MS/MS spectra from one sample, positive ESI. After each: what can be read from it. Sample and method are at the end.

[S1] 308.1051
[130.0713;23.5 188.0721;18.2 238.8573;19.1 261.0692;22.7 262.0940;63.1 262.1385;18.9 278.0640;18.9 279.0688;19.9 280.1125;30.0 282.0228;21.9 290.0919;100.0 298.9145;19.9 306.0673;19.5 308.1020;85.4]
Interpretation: Mass differences fit CO to 280.1125. tR 1.0 min.

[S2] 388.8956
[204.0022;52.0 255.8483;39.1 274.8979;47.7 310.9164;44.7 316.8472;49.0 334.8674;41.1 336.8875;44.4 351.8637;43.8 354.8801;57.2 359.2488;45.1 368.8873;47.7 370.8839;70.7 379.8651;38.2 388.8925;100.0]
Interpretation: Mass differences fit H2O to 370.8839, HF to 368.8873. tR 1.5 min.

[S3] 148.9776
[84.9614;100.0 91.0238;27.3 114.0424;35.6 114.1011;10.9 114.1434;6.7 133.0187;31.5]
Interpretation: Mass differences fit CH2O2 + H2O to 84.9614. tR 1.2 min.

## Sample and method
Source: Homo sapiens
Instrument: maXis
Extract: ethanol-water 1:1
Material: facial skin swab
Method: C18 reverse phase, ESI positive, maXis
Clinical group: healthy
Dataset: Shiseido skin samples
